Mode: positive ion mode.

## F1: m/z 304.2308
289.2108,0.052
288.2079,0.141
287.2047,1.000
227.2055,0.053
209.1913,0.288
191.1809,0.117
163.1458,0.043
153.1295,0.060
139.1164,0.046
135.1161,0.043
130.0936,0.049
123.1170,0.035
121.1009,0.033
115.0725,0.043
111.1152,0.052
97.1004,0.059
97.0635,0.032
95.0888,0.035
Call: Tentative composition C16H34NO2S+. A better scan would help confirm this. Retention time: 6.6 min.
Fragment ions: 287.2047 = C16H31O2S+ | 135.1161 = C10H15+ | 97.1004 = C7H13+

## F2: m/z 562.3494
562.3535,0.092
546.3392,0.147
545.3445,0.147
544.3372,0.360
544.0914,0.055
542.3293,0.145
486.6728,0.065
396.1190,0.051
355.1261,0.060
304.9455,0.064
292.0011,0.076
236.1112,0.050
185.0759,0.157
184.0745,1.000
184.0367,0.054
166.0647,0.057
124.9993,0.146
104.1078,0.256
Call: Composition C28H53NO8P+; not identified further. Retention time: 6.6 min.

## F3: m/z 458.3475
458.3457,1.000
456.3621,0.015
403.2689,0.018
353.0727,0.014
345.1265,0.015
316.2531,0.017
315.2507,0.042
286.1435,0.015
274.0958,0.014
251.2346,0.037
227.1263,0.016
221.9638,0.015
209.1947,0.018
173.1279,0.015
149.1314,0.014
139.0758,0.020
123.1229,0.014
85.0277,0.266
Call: Tentative composition C25H48NO6+. A better scan would help confirm this. Retention time: 6.7 min.
Fragment ions: 458.3457 = C25H48NO6+ precursor | 139.0758 = C8H11O2+ | 85.0277 = C4H5O2+

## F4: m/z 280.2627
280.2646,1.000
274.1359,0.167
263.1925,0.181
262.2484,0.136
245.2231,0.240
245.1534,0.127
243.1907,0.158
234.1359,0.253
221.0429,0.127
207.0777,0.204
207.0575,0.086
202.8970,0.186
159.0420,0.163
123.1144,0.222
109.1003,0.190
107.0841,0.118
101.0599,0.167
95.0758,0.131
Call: Tentative composition C18H34NO+. A better scan would help confirm this. Some main peaks are unassigned, so the spectrum may be mixed. Retention time: 6.7 min.

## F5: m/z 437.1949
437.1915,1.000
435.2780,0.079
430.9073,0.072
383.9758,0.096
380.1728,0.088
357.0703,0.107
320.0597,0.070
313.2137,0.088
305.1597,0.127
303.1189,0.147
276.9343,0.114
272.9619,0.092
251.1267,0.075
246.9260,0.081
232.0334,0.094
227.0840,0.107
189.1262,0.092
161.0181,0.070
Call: Tentative composition C24H30NaO6+. A better scan would help confirm this. Retention time: 6.7 min.

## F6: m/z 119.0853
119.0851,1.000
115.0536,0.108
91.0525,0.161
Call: Tentative composition C9H11+. A better scan would help confirm this. Retention time: 6.8 min.

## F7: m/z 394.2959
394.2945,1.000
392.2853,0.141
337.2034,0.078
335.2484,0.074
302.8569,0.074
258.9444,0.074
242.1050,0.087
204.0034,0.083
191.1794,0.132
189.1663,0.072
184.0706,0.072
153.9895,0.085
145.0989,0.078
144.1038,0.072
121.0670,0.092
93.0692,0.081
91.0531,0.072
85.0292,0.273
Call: Tentative composition C23H40NO4+. Retention time: 6.9 min.

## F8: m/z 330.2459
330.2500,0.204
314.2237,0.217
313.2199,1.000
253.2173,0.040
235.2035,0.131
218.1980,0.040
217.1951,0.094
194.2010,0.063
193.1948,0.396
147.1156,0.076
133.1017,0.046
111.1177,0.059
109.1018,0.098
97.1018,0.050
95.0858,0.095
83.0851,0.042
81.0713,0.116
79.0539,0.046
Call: Tentative composition C18H36NO2S+. A better scan would help confirm this. Retention time: 6.9 min.
Fragment ions: 330.2500 = C18H36NO2S+ precursor | 313.2199 = C18H33O2S+ | 217.1951 = C16H25+ | 193.1948 = C14H25+ | 133.1017 = C10H13+ | 111.1177 = C8H15+ | 109.1018 = C8H13+ | 97.1018 = C7H13+ | 95.0858 = C7H11+ | 83.0851 = C6H11+ | 79.0539 = C6H7+

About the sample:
Species: Homo sapiens
Instrument: maXis 4G
Study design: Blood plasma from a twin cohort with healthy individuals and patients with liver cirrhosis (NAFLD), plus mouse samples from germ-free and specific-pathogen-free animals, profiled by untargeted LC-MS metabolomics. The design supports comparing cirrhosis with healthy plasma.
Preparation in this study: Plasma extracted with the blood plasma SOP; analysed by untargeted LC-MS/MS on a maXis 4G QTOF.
Material: blood plasma
Clinical group: healthy
Data set: Nobel twin study blood plasma
